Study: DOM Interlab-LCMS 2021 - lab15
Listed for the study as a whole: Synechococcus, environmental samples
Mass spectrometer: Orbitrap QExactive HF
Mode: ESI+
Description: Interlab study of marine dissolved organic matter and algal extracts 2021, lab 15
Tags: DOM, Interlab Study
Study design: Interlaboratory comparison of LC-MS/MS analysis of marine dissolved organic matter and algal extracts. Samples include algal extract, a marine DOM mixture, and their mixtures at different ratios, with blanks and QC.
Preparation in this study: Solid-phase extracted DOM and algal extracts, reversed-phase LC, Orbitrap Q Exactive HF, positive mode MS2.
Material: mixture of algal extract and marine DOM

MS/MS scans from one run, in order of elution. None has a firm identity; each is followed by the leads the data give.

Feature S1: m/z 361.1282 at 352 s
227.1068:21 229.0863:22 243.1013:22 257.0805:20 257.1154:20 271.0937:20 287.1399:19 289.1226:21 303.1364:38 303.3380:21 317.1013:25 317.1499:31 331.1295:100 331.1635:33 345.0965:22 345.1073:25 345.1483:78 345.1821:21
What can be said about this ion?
The ion is C19H21O7+. Much of the strong signal is not assigned to this ion.

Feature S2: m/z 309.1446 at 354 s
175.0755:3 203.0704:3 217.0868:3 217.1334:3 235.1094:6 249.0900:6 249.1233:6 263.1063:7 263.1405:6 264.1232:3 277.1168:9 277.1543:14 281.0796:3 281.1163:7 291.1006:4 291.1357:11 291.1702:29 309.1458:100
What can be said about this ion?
The ion is C15H21N2O5+. A better scan would help confirm this.

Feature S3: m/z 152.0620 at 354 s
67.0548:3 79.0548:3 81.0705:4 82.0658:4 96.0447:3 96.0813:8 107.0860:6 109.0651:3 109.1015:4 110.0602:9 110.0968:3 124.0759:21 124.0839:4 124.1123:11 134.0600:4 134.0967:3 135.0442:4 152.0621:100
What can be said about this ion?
No annotation.

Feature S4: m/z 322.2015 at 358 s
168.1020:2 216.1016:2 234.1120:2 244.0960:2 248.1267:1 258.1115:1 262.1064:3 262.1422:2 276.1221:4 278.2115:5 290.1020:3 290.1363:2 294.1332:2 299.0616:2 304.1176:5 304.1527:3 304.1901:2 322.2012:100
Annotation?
Tentative composition C18H28NO4+. A better scan would help confirm this.

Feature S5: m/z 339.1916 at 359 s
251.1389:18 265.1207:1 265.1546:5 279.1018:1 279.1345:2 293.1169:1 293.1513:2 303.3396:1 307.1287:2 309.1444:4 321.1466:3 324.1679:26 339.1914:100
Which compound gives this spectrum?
Tentative composition C17H27N2O5+. Confidence 0.79.
Annotated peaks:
339.1914 = C17H27N2O5+ (precursor)
324.1679 = C16H24N2O5+•
309.1444 = C15H21N2O5+ (C2H6 lost)
293.1513 = C15H21N2O4+ (C2H6O lost)
279.1345 = C14H19N2O4+ (C3H8O lost)
265.1546 = C14H21N2O3+ (C3H6O2 lost)
251.1389 = C13H19N2O3+ (C4H8O2 lost)

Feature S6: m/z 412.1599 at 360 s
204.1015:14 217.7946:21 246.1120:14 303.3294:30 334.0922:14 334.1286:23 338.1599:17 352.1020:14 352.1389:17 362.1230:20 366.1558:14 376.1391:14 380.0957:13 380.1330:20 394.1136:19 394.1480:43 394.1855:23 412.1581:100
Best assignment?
Precursor loses 2 H2O to 376.1391, CH2O2 to 366.1558, C2H2O3 to 338.1599.

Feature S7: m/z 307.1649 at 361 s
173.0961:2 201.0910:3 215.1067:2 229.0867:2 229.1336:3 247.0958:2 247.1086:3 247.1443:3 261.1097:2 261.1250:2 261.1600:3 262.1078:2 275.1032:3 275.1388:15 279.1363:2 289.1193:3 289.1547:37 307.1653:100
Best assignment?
Likely formula C16H22N2O4 ([M+H]+, ion C16H23N2O4+). Confidence 0.89.
Annotated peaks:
307.1653 = C16H23N2O4+ (precursor)
289.1547 = C16H21N2O3+ (H2O lost)
262.1078 = C14H16NO4+ (C2H7N lost)
261.1600 = C15H21N2O2+ (CH2O2 lost)
261.1250 = C14H17N2O3+ (C2H6O lost)
247.1443 = C14H19N2O2+ (C2H4O2 lost)
247.1086 = C13H15N2O3+ (C3H8O lost)
229.1336 = C14H17N2O+ (C2H6O3 lost)
229.0867 = C14H13O3+ (C2H10N2O lost)
215.1067 = C14H15O2+ (C2H8N2O2 lost)
201.0910 = C13H13O2+ (C3H10N2O2 lost)
173.0961 = C12H13O+ (C4H10N2O3 lost)

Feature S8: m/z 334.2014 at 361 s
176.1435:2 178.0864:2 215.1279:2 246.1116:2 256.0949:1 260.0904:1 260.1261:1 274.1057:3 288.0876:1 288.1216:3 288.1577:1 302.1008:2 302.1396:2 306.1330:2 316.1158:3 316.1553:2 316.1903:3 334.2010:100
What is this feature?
The ion is C19H28NO4+. A better scan would help confirm this.

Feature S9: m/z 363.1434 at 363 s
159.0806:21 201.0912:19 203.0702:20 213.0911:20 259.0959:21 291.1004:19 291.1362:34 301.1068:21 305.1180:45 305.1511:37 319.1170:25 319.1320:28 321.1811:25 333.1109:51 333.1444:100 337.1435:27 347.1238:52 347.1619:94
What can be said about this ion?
Likely metal adduct ion. Confidence 0.59.

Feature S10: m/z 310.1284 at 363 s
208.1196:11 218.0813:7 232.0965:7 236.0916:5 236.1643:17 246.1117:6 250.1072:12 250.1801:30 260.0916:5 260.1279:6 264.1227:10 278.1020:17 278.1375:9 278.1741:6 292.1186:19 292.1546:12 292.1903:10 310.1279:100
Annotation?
Tentative composition C15H20NO6+.

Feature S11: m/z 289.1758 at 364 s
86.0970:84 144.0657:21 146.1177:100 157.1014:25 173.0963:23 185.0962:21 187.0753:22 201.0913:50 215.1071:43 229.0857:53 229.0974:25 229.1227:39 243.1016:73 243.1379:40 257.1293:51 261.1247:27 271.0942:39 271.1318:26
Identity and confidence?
Likely formula C13H24N2O5 ([M+H]+, ion C13H25N2O5+).

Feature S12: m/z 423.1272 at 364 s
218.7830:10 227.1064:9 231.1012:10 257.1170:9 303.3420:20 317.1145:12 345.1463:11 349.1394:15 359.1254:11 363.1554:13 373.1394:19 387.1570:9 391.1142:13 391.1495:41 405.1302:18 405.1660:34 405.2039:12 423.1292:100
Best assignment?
Unassigned.

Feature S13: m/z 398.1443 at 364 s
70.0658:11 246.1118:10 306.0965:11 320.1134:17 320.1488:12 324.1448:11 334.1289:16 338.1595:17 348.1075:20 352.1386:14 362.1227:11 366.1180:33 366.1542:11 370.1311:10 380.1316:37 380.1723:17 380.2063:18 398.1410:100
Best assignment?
Precursor loses CH2O2 + H2O to 334.1289, C2H2O3 to 324.1448. By mass alone: 70.0658 C4H8N+. Often a marker: 70.0658 (proline immonium); isomers are possible.

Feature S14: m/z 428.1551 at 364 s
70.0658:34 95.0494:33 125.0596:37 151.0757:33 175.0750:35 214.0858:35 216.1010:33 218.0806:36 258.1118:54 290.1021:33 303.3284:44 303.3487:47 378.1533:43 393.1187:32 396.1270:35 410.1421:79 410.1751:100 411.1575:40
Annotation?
Precursor loses H2O + NH3 to 393.1187. By mass alone: 95.0494 C6H7O+, 70.0658 C4H8N+. Often a marker: 70.0658 (proline immonium); isomers are possible.

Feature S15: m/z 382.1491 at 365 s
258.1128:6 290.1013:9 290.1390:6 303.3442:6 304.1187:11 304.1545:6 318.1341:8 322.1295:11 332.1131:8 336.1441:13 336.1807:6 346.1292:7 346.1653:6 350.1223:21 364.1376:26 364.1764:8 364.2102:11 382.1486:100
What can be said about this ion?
Precursor loses 2 H2O to 346.1292, CH2O2 to 336.1441, C2H4O2 to 322.1295, CH2O2 + H2O to 318.1341.
